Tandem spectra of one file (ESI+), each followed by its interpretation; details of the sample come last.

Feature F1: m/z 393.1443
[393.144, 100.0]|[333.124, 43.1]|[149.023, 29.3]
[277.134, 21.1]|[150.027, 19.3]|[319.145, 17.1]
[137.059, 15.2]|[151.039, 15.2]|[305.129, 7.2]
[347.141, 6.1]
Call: Assigned ions: 333.124 C20H17N2O3+, 149.023 C8H5O3+. Best ion formula, uncertain: C22H21N2O5+. (p = 0.85). Retention time: 7.8 min.
Chance of each structure for C22H20N2O5 [M+H]+: 7-Ethyl-10-hydroxycamptothecin, CCc1c2c(nc3ccc(O)cc13)-c1cc3c(c(=O)n1C2)COC(=O)C3(O)CC 0.20 | CCC1(O)CC(=O)OCc2c1cc1n(c2=O)Cc2cc3cc(OC)ccc3nc2-1 0.10 | COc1cc(C=Cc2cc(C=Cc3ccc(O)c(OC)c3)[nH]c(=O)n2)ccc1O 0.03 | something else 0.67

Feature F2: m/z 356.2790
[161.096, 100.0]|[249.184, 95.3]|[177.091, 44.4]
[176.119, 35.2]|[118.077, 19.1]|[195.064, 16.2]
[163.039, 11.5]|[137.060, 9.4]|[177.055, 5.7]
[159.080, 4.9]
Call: Main product ions: 177.091 C11H13O2+, 161.096 C11H13O+, 159.080 C11H11O+, 137.060 C8H9O2+. [M+NH4]+ of C20H34O4; best candidate, uncertain: 1,4-bis(2-tert-butylperoxypropan-2-yl)benzene, CC(C)(C)OOC(C)(C)c1ccc(C(C)(C)OOC(C)(C)C)cc1. (p = 0.55). Retention time: 7.8 min.
Chance of each structure for C20H34O4 [M+NH4]+: 1,4-bis(2-tert-butylperoxypropan-2-yl)benzene, CC(C)(C)OOC(C)(C)c1ccc(C(C)(C)OOC(C)(C)C)cc1 0.55 | something else 0.45

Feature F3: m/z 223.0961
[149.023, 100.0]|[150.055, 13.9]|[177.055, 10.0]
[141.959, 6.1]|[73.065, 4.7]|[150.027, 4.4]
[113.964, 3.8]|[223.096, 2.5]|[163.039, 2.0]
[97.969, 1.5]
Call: Assigned ions: 177.055 C10H9O3+, 149.023 C8H5O3+, 73.065 C4H9O+. [M+H]+ of C12H14O4; best candidate, uncertain: Diethyl phthalate, CCOC(=O)c1ccccc1C(=O)OCC. (p = 0.57). Retention time: 7.8 min.
Chance of each structure for C12H14O4 [M+H]+: Diethyl phthalate, CCOC(=O)c1ccccc1C(=O)OCC 0.57 | something else 0.43

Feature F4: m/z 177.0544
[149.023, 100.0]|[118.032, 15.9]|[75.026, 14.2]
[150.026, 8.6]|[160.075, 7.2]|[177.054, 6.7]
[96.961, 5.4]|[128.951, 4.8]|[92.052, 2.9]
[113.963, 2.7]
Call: Best ion formula, uncertain: C10H9O3+. May be an in-source fragment. (p = 0.89). Retention time: 7.8 min.

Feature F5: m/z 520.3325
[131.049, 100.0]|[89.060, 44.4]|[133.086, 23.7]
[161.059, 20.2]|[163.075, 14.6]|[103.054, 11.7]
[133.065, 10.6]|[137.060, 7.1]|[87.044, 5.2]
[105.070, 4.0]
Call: Peaks explained: 131.049 C9H7O+, 89.060 C4H9O2+. [M+NH4]+ of C22H46O12; probably undecaethylene glycol, OCCOCCOCCOCCOCCOCCOCCOCCOCCOCCOCCO or a near isomer. (p = 0.76). Retention time: 7.8 min.
Chance of each structure for C22H46O12 [M+NH4]+: undecaethylene glycol, OCCOCCOCCOCCOCCOCCOCCOCCOCCOCCOCCO 0.38 | something else 0.62

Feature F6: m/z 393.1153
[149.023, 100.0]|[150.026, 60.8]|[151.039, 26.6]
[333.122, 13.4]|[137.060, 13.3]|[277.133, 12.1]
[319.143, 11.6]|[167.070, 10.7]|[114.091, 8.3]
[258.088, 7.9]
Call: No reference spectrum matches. No formula scored well. Low-mass fragments fit 167.070 C9H11O3+, 137.060 C8H9O2+, 114.091 C6H12NO+. Retention time: 7.8 min.

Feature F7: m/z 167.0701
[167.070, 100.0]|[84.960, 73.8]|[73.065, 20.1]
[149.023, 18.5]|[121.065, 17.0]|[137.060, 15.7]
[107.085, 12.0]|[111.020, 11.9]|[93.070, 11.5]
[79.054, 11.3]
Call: Main product ions: 137.060 C8H9O2+, 121.065 C8H9O+, 93.070 C7H9+. Ion C9H11O3+, likely [M+H]+ of C9H10O3; structure open. Retention time: 7.9 min.

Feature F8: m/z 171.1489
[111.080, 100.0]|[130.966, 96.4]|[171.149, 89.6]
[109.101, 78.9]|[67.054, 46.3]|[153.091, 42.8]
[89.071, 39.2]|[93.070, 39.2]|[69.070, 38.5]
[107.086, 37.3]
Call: Fragment formulas: 111.080 C7H11O+, 109.101 C8H13+, 89.071 C3H9N2O+, 67.054 C5H7+. Ion C9H19N2O+, likely [M+H]+ of C9H18N2O; structure open. (p = 0.74). Retention time: 7.8 min.

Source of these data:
Listed for the study as a whole: Bacteria, Fungi
Acquired on: Q Exactive Plus
Material: wood shavings extract
Method: reverse phase LC-MS/MS, Q Exactive Plus
Title: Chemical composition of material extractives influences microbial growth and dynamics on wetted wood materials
